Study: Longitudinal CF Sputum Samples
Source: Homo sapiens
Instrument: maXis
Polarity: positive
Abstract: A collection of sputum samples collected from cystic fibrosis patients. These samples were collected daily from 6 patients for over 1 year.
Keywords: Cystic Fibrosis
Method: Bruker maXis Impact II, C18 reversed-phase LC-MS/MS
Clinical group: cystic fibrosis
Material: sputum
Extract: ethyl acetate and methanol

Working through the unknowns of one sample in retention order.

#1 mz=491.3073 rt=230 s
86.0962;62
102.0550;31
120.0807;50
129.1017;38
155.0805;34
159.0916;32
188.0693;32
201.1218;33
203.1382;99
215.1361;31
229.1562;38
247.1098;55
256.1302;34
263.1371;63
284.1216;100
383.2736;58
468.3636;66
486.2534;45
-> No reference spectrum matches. No confident formula. By mass alone: 120.0807 C8H10N+, 102.0550 C4H8NO2+, 86.0962 C5H12N+.

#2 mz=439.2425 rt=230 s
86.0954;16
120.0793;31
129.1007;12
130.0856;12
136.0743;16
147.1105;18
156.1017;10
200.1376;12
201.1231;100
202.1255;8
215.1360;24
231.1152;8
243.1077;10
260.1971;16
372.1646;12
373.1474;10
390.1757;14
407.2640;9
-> Tentative composition C22H35N2O7+. This scan alone may not settle the call.
Peak assignments: 86.0954 C5H12N+; 130.0856 C6H12NO2+; 136.0743 C8H10NO+; 156.1017 C8H14NO2+; 201.1231 C9H17N2O3+; 231.1152 C18H15+

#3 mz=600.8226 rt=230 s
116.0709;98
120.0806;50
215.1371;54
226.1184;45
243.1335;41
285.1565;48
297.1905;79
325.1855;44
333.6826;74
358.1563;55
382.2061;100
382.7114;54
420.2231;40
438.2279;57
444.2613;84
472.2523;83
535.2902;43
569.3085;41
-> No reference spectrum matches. No confident formula. By mass alone: 120.0806 C8H10N+, 116.0709 C5H10NO2+.

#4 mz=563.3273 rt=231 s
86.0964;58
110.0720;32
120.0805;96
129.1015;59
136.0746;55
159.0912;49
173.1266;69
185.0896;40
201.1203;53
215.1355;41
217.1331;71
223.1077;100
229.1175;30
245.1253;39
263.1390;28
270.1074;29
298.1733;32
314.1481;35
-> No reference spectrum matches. No confident formula. By mass alone: 159.0912 C10H11N2+, 120.0805 C8H10N+, 86.0964 C5H12N+.

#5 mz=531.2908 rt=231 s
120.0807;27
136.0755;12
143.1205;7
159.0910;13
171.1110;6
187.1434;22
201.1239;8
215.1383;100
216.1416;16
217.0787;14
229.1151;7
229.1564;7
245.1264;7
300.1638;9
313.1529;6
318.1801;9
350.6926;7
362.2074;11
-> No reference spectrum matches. No confident formula. By mass alone: 159.0910 C10H11N2+, 120.0807 C8H10N+.

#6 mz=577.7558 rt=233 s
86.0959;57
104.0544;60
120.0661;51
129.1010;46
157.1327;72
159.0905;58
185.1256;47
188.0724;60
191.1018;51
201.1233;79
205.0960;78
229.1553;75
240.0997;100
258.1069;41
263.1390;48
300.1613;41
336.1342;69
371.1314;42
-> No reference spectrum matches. No confident formula. By mass alone: 159.0905 C10H11N2+, 120.0661 C4H10NO3+, 86.0959 C5H12N+.

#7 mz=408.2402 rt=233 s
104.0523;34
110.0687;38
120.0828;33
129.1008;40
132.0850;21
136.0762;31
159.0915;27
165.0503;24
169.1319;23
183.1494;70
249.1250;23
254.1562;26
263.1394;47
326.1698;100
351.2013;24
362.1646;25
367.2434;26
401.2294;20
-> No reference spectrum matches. No confident formula. By mass alone: 159.0915 C10H11N2+, 136.0762 C8H10NO+.

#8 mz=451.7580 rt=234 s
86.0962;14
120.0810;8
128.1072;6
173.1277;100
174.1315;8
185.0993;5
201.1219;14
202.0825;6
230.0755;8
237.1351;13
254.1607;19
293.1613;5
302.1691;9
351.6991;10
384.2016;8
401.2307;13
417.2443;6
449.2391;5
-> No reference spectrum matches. No confident formula. By mass alone: 128.1072 C7H14NO+, 120.0810 C8H10N+, 86.0962 C5H12N+.

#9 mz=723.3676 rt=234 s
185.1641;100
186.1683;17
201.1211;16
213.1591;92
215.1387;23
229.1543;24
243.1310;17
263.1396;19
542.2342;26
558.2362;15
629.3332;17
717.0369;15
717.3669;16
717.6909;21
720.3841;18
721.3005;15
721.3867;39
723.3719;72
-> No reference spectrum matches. No confident formula.

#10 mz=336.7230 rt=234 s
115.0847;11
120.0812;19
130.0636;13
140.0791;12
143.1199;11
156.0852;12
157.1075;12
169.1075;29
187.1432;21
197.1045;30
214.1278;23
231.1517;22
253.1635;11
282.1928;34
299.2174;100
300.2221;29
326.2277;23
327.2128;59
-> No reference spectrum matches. No confident formula. By mass alone: 120.0812 C8H10N+.

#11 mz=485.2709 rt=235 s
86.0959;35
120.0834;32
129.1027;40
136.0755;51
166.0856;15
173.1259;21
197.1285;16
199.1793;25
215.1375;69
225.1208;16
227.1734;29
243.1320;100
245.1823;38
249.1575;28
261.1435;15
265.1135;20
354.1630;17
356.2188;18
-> Tentative composition C21H37N6O7+. This spectrum alone may not be enough to confirm it.
Peak assignments: 86.0959 C5H12N+; 129.1027 C6H13N2O+; 136.0755 C8H10NO+; 166.0856 C9H12NO2+; 197.1285 C10H17N2O2+; 199.1793 C11H23N2O+; 215.1375 C10H19N2O3+; 265.1135 C8H17N4O6+

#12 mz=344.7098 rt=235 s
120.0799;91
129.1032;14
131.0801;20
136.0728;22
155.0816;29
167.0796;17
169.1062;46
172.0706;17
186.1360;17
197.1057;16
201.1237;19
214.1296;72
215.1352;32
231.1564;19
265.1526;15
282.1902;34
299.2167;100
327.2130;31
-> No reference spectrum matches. No confident formula. By mass alone: 131.0801 C5H11N2O2+, 120.0799 C8H10N+.

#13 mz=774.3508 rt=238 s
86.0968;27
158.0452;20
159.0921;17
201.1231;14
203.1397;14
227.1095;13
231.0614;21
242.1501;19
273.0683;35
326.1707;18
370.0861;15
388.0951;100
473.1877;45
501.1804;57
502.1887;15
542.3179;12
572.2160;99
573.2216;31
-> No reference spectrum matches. No confident formula. By mass alone: 86.0968 C5H12N+.

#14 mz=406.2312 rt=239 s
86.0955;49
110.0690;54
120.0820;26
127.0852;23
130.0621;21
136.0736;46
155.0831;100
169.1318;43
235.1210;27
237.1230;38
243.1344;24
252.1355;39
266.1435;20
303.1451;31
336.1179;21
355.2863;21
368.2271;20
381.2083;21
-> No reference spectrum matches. No confident formula. By mass alone: 86.0955 C5H12N+.

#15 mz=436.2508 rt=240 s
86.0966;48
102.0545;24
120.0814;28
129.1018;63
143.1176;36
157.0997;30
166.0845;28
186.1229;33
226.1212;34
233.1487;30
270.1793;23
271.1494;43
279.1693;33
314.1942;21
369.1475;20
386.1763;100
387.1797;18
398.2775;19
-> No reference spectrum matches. No confident formula. By mass alone: 120.0814 C8H10N+, 102.0545 C4H8NO2+, 86.0966 C5H12N+.
